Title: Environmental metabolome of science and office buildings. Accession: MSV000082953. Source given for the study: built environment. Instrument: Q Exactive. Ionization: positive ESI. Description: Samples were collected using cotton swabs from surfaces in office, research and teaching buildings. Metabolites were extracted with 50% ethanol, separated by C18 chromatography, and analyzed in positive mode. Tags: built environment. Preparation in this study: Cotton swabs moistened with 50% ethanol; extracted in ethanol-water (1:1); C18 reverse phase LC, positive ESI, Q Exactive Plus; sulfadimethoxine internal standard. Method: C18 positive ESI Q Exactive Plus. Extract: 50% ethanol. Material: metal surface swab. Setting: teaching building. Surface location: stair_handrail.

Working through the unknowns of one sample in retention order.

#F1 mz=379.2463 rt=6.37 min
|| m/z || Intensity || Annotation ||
|| 379.2458 || 100 || C22H35O5+ precursor ||
|| 361.2364 || 8 || C22H33O4+ (loss of H2O) ||
|| 339.1921 || 9 ||  ||
|| 175.0154 || 13 ||  ||
|| 147.1169 || 7 || C11H15+ ||
|| 133.0859 || 12 ||  ||
|| 125.0958 || 7 || C8H13O+ ||
|| 121.1011 || 10 || C9H13+ ||
|| 109.1013 || 11 || C8H13+ ||
|| 107.0854 || 13 || C8H11+ ||
|| 95.0855 || 17 || C7H11+ ||
|| 93.0699 || 9 || C7H9+ ||
|| 90.0550 || 7 ||  ||
|| 89.0596 || 23 ||  ||
|| 85.1012 || 7 || C6H13+ ||
|| 81.0698 || 17 || C6H9+ ||
|| 73.0647 || 12 || C4H9O+ ||
|| 71.0855 || 12 || C5H11+ ||
|| 69.0700 || 11 || C5H9+ ||
|| 67.0543 || 8 || C5H7+ ||
|| 57.0702 || 14 || C4H9+ ||
|| 55.0545 || 7 || C4H7+ ||
ID: Best ion formula, uncertain: C22H35O5+. A better scan would help confirm this.

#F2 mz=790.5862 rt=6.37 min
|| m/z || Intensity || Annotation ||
|| 233.1745 || 7 || C12H25O4+ ||
|| 227.2002 || 4 || C14H27O2+ ||
|| 175.1327 || 20 || C9H19O3+ ||
|| 117.0909 || 48 || C6H13O2+ ||
|| 115.0753 || 5 || C6H11O2+ ||
|| 89.0596 || 4 || C4H9O2+ (*COC(C)CO) ||
|| 59.0494 || 100 || C3H7O+ ||
|| 57.0338 || 8 || C3H5O+ ||
ID: Likely CC(O)COC(C)COC(C)COC(C)COC(C)COC(C)COC(C)COC(C)COC(C)COC(C)COC(C)COC(C)COC(C)CO (C39H80O14, [M+NH4]+). Class: Organooxygen compounds.
Chance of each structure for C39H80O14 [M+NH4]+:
  CC(O)COC(C)COC(C)COC(C)COC(C)COC(C)COC(C)COC(C)COC(C)COC(C)COC(C)COC(C)COC(C)CO, p=76%
  other, p=24%

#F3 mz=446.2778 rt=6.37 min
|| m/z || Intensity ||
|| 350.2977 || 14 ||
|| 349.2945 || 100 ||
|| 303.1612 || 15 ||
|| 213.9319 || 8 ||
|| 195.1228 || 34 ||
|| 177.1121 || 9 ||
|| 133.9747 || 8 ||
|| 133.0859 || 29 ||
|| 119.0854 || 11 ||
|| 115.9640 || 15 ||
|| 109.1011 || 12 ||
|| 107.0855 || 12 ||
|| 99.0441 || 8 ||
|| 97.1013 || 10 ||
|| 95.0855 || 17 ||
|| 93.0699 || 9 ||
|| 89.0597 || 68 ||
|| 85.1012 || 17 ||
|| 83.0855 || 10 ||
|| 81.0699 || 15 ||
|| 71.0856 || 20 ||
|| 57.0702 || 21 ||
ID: Small ions: 133.0859 C6H13O3+, 119.0854 C9H11+, 109.1011 C8H13+, 107.0855 C8H11+, 99.0441 C5H7O2+, 97.1013 C7H13+, 95.0855 C7H11+, 93.0699 C7H9+, 89.0597 C4H9O2+, 85.1012 C6H13+, 83.0855 C6H11+, 81.0699 C6H9+, 71.0856 C5H11+, 57.0702 C4H9+.

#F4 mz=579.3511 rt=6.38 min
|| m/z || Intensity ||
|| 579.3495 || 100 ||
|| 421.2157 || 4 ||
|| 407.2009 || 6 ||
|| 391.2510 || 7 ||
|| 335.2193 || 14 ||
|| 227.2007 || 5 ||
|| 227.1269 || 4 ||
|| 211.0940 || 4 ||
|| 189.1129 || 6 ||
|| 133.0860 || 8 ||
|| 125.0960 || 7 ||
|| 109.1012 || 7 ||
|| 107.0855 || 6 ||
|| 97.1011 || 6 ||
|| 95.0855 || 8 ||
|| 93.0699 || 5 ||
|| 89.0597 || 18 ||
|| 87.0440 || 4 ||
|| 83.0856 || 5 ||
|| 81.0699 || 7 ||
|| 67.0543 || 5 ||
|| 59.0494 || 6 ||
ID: Small ions: 133.0860 C6H13O3+, 125.0960 C8H13O+, 109.1012 C8H13+, 107.0855 C8H11+, 97.1011 C7H13+, 95.0855 C7H11+, 93.0699 C7H9+, 89.0597 C4H9O2+, 87.0440 C4H7O2+, 83.0856 C6H11+, 81.0699 C6H9+, 67.0543 C5H7+, 59.0494 C3H7O+.

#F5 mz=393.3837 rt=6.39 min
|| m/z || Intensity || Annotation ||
|| 393.3835 || 20 || C25H49N2O+ precursor ||
|| 321.2977 || 14 ||  ||
|| 320.2945 || 100 || C21H38NO+ (loss of C4H11N) ||
|| 89.0596 || 5 ||  ||
ID: Tentatively CCCCCC=CCC=CCCCCCCCC(=O)NCCC[N+](C)(C)CC or a related isomer (C25H49N2O, [M]+). Class: Fatty Acyls.
Chance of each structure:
  CCCCCC=CCC=CCCCCCCCC(=O)NCCC[N+](C)(C)CC as [M]+, p=54%
  N-[3-(diethylamino)propyl]octadeca-9,12-dienamide, CCCCCC=CCC=CCCCCCCCC(=O)NCCCN(CC)CC as [M+H]+, p=3%
  other, p=43%

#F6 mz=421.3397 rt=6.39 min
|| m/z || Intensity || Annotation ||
|| 421.3409 || 100 || C23H46N2NaO3+ precursor ||
|| 364.3363 || 5 ||  ||
|| 363.3343 || 36 || C21H44N2NaO+ (loss of C2H2O2) ||
|| 341.2664 || 7 ||  ||
|| 319.2797 || 3 ||  ||
|| 318.2765 || 28 || C19H37NNaO+ ||
|| 296.2945 || 14 || C19H38NO+ ||
|| 211.2057 || 2 || C14H27O+ ||
|| 133.1009 || 3 || C10H13+ ||
|| 127.1114 || 3 || C8H15O+ ||
|| 126.0525 || 39 || C4H9NNaO2+ ||
|| 121.1012 || 3 || C9H13+ ||
|| 109.1012 || 4 || C8H13+ ||
|| 107.0854 || 3 || C8H11+ ||
|| 95.0856 || 5 || C7H11+ ||
|| 93.0697 || 4 || C7H9+ ||
|| 83.0855 || 2 || C6H11+ ||
|| 81.0699 || 5 || C6H9+ ||
|| 71.0856 || 4 || C5H11+ ||
|| 69.0698 || 4 || C5H9+ ||
|| 59.0494 || 6 || C3H7O+ ||
|| 57.0702 || 4 || C4H9+ ||
ID: Tentatively pendecamaine, CCCCCCCCCCCCCCCC(=O)NCCC[N+](C)(C)CC(=O)[O-] or a related isomer (C23H46N2O3, [M+Na]+).
Chance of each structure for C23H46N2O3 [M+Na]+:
  pendecamaine, CCCCCCCCCCCCCCCC(=O)NCCC[N+](C)(C)CC(=O)[O-], p=53%
  CCCCCCCCC(CCCCCC)C([O-])=NCCC[N+](C)(C)CC(=O)O, p=7%
  other, p=40%

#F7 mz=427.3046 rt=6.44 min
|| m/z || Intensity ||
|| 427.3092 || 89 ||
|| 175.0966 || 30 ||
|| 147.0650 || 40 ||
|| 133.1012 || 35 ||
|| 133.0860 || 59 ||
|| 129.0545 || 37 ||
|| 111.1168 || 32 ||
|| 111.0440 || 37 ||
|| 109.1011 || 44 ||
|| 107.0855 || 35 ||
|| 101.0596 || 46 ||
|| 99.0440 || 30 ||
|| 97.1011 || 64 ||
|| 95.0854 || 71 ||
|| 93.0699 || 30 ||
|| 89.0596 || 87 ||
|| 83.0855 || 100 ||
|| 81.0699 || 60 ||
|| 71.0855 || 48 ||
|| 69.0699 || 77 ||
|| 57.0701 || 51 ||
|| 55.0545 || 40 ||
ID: Candidate ion formulas, none certain: C24H43O6+ (100% of fragment height). Top candidate: [M+H]+ of C24H42O6. Under C24H43O6+: fragment formulas: 175.0966 C8H15O4+, 147.0650 C6H11O4+, 133.1012 C10H13+, 129.0545 C6H9O3+, 111.1168 C8H15+, 111.0440 C6H7O2+, 109.1011 C8H13+, 107.0855 C8H11+, 101.0596 C5H9O2+, 99.0440 C5H7O2+, 97.1011 C7H13+, 95.0854 C7H11+, 93.0699 C7H9+, 83.0855 C6H11+, 81.0699 C6H9+, 71.0855 C5H11+, 69.0699 C5H9+, 57.0701 C4H9+, 55.0545 C4H7+.

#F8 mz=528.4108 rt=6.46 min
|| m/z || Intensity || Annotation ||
|| 511.3851 || 11 || C26H55O9+ (loss of NH3) ||
|| 371.2270 || 18 || C16H35O9+ ||
|| 283.1748 || 6 || C12H27O7+ ||
|| 221.1378 || 4 || C10H21O5+ ||
|| 177.1120 || 23 || C8H17O4+ ||
|| 141.1637 || 4 || C10H21+ ||
|| 133.0858 || 66 || C6H13O3+ ||
|| 130.0861 || 6 ||  ||
|| 89.0596 || 100 || C4H9O2+ ||
|| 87.0440 || 6 || C4H7O2+ ||
|| 85.1011 || 17 || C6H13+ ||
|| 71.0855 || 30 || C5H11+ ||
|| 59.0494 || 5 || C3H7O+ ||
|| 57.0701 || 20 || C4H9+ ||
ID: Tentatively CCCCCCCCCCOCCOCCOCCOCCOCCOCCOCCOCCO or a related isomer (C26H54O9, [M+NH4]+). Class: Organooxygen compounds.
Chance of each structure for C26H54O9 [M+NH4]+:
  CCCCCCCCCCOCCOCCOCCOCCOCCOCCOCCOCCO, p=70%
  other, p=30%
